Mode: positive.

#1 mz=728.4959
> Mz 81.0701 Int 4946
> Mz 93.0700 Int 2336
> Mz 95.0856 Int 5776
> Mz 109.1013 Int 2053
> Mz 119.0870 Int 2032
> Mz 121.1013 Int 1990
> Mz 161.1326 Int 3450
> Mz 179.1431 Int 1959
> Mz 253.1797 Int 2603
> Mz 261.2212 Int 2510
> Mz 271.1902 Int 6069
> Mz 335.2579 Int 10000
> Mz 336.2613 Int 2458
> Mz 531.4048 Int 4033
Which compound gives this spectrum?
Ion formula probably C39H70NO11+. tR 5.5 min.
Fragment ions: 81.0701 C6H9+; 93.0700 C7H9+; 95.0856 C7H11+; 109.1013 C8H13+; 121.1013 C9H13+; 161.1326 C12H17+; 179.1431 C12H19O+; 253.1797 C15H25O3+; 261.2212 C18H29O+; 271.1902 C15H27O4+; 335.2579 C21H35O3+; 531.4048 C33H55O5+

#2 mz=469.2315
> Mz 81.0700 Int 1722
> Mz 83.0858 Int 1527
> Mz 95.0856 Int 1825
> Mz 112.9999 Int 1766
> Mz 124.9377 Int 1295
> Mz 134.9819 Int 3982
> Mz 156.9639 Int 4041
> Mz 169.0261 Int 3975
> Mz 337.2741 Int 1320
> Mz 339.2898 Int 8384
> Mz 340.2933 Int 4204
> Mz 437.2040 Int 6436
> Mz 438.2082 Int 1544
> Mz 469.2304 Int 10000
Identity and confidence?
Neutral losses: CH4O to 437.2040. By mass alone: 95.0856 C7H11+, 83.0858 C6H11+, 81.0700 C6H9+. tR 5.6 min.

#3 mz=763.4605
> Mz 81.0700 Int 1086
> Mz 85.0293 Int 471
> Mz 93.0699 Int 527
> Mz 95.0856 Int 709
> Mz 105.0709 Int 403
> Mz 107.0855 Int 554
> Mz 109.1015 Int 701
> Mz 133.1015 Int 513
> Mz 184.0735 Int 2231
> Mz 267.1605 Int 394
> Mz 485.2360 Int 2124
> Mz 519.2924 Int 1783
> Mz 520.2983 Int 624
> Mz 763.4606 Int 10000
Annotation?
By mass alone: 133.1015 C10H13+, 109.1015 C8H13+, 107.0855 C8H11+, 95.0856 C7H11+, 93.0699 C7H9+, 85.0293 C4H5O2+, 81.0700 C6H9+. tR 5.6 min.

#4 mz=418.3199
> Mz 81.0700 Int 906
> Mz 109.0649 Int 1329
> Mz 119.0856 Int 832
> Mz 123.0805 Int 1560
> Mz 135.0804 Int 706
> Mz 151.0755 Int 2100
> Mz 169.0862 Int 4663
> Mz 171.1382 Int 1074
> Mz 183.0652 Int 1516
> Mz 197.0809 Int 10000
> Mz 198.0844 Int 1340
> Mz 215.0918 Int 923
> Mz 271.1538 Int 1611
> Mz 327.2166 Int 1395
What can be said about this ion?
By mass alone: 171.1382 C10H19O2+, 119.0856 C9H11+, 81.0700 C6H9+. tR 5.7 min.

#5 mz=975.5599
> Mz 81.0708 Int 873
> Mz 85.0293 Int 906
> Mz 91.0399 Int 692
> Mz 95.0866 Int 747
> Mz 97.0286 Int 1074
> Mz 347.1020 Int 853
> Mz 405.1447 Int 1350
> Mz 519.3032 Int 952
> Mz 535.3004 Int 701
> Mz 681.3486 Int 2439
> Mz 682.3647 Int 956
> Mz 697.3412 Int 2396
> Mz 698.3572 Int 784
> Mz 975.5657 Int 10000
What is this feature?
By mass alone: 97.0286 C5H5O2+, 91.0399 C3H7O3+, 85.0293 C4H5O2+, 81.0708 C6H9+. tR 5.7 min.

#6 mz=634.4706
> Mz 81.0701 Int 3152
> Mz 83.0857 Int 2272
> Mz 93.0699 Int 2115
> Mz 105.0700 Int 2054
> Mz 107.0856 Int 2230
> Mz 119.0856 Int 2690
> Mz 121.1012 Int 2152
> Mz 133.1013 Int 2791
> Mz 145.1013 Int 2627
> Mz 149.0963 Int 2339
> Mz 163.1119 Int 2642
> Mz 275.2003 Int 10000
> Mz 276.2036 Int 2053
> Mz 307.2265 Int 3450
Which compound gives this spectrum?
Ion formula probably C37H64NO7+. tR 5.8 min.
Fragment ions: 81.0701 C6H9+; 83.0857 C6H11+; 93.0699 C7H9+; 105.0700 C8H9+; 107.0856 C8H11+; 119.0856 C9H11+; 121.1012 C9H13+; 133.1013 C10H13+; 145.1013 C11H13+; 149.0963 C10H13O+; 163.1119 C11H15O+; 275.2003 C18H27O2+; 307.2265 C19H31O3+

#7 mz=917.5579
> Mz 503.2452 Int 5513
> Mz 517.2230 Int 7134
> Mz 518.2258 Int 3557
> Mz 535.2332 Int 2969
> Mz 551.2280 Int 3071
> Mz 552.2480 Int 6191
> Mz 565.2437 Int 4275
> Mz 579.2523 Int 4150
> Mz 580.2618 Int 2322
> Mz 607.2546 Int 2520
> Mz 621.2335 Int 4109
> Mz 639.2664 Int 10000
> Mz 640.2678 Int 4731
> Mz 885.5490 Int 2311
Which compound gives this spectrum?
Unknown. tR 5.8 min.

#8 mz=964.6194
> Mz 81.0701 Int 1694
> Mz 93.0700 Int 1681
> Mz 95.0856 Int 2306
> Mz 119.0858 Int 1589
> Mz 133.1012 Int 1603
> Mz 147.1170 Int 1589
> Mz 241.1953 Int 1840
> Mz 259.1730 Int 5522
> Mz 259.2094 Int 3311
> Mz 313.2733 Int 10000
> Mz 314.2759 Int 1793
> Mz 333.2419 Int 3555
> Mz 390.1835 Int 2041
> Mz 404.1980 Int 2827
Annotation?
By mass alone: 147.1170 C11H15+, 133.1012 C10H13+, 119.0858 C9H11+, 95.0856 C7H11+, 93.0700 C7H9+, 81.0701 C6H9+. tR 5.8 min.

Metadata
Organism: Zea mays with Bacillus subtilis
MS platform: Q-Exactive
Preparation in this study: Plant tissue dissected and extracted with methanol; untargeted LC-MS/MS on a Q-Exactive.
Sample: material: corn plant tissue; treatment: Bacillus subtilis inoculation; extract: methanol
Project: Corn-Bacillus Interaction V
